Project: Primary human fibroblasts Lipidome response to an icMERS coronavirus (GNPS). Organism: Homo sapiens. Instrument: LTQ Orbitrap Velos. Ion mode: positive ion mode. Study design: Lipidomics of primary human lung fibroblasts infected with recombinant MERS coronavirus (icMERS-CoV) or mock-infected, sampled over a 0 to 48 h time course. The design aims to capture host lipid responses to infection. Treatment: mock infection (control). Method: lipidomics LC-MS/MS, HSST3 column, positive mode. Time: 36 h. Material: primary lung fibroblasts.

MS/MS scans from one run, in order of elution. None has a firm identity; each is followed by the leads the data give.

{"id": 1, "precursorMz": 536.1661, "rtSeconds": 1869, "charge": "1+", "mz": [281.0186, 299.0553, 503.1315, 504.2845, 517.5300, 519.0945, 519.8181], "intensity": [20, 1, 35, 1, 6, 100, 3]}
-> Reads as siloxane background ion. This scan alone may not settle the call. (p = 0.93)

{"id": 2, "precursorMz": 341.3058, "rtSeconds": 1872, "charge": "1+", "mz": [95.0856, 97.1013, 103.0754, 109.1012, 111.1169, 117.0910, 123.1169, 125.1324, 137.1324, 151.1480, 165.1635, 249.2574, 267.2682, 285.2787, 341.3047], "intensity": [10, 6, 1, 7, 3, 1, 4, 1, 2, 1, 1, 1, 3, 11, 100], "ion": ["C7H11+", "C7H13+", "C5H11O2+", "C8H13+", "C8H15+", "C6H13O2+", "C9H15+", "C9H17+", "C10H17+", "C11H19+", "C12H21+", "C18H33+", "C18H35O+", "C18H37O2+", "precursor"]}
-> Likely the lipid MG 18:0 (C21H42O4, [M+H-H2O]+). (p = 0.83)

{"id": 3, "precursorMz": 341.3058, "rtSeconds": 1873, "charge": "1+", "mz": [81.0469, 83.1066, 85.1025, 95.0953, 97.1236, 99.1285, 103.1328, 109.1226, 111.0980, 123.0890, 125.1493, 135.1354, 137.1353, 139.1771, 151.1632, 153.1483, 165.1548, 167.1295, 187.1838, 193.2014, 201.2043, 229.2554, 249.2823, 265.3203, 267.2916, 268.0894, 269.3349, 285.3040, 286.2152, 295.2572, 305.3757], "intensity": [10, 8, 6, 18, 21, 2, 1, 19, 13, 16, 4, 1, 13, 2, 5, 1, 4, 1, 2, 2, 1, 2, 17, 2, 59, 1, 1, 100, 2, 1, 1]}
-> Ion formula C21H41O3+; adduct and structure open. This scan alone may not settle the call.
